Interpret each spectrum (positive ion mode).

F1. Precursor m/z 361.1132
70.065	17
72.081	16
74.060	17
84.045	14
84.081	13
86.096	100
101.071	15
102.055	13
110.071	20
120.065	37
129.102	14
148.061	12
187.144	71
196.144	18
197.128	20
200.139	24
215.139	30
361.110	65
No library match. No formula scored well. Low-mass fragments fit 120.065 C4H10NO3+, 102.055 C4H8NO2+, 101.071 C4H9N2O+, 86.096 C5H12N+, 84.081 C5H10N+, 84.045 C4H6NO+, 74.060 C3H8NO+, 72.081 C4H10N+, 70.065 C4H8N+. RT = 0.5 min

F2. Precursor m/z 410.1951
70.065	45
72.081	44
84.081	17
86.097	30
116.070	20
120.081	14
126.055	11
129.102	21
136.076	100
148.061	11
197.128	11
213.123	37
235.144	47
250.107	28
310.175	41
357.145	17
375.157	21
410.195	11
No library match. No formula scored well. Losses from the precursor: H2O + NH3 to 375.157. Low-mass fragments fit 120.081 C8H10N+, 116.070 C5H10NO2+, 86.097 C5H12N+, 84.081 C5H10N+, 72.081 C4H10N+, 70.065 C4H8N+. RT = 0.6 min

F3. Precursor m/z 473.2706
70.065	35	C4H8N+
72.081	55	C4H10N+
84.045	10	C4H6NO+
84.081	11	C5H10N+
86.096	100	C5H12N+
87.055	6	C3H7N2O+
101.071	27	C4H9N2O+
110.946	6
117.102	8	C5H13N2O+
136.076	13	C8H10NO+
183.113	14	C9H15N2O2+
213.121	7
228.134	64	C10H18N3O3+
229.118	36
246.145	12	C10H20N3O4+
256.129	8	C11H18N3O4+
276.862	6
345.131	32
Tentatively CCC(C)C(NC(=O)C(CC(C)C)NC(=O)C(N)CC(N)=O)C(=O)NC(CC(N)=O)C(=O)O or a related isomer (C20H36N6O7, [M+H]+). Likely class: Polypeptides. (p = 0.50). RT = 1.0 min

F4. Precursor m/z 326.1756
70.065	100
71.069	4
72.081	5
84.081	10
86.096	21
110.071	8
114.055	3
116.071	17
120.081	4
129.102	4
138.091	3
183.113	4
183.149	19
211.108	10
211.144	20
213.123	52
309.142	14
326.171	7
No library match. No formula scored well. Low-mass fragments fit 116.071 C5H10NO2+, 86.096 C5H12N+, 84.081 C5H10N+, 70.065 C4H8N+. RT = 1.3 min

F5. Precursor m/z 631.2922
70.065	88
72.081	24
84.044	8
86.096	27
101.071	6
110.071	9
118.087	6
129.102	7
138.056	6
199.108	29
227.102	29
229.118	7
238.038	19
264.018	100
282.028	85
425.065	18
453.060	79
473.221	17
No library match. No formula scored well. Low-mass fragments fit 138.056 C7H8NO2+, 118.087 C5H12NO2+, 101.071 C4H9N2O+, 86.096 C5H12N+, 84.044 C4H6NO+, 72.081 C4H10N+, 70.065 C4H8N+. RT = 1.6 min

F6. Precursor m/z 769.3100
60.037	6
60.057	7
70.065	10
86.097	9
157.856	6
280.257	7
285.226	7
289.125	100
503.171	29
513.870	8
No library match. No formula scored well. Low-mass fragments fit 86.097 C5H12N+, 70.065 C4H8N+. RT = 1.8 min

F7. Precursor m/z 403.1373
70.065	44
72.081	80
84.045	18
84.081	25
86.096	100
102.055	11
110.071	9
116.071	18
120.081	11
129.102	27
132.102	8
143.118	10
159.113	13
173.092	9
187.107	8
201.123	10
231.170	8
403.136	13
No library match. No formula scored well. Low-mass fragments fit 120.081 C8H10N+, 116.071 C5H10NO2+, 102.055 C4H8NO2+, 86.096 C5H12N+, 84.081 C5H10N+, 84.045 C4H6NO+, 72.081 C4H10N+, 70.065 C4H8N+. RT = 1.8 min

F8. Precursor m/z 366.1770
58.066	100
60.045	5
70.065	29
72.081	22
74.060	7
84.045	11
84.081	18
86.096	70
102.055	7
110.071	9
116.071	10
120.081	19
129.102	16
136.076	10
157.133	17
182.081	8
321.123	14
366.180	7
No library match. No formula scored well. Low-mass fragments fit 120.081 C8H10N+, 116.071 C5H10NO2+, 102.055 C4H8NO2+, 86.096 C5H12N+, 84.081 C5H10N+, 84.045 C4H6NO+, 74.060 C3H8NO+, 72.081 C4H10N+, 70.065 C4H8N+, 60.045 C2H6NO+, 58.066 C3H8N+. RT = 1.9 min

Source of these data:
Organism: Mus musculus
MS platform: Q Exactive
Strain: C57BL/6N
Material: feces
Method: C18 UHPLC, Q Exactive, positive mode
Dataset: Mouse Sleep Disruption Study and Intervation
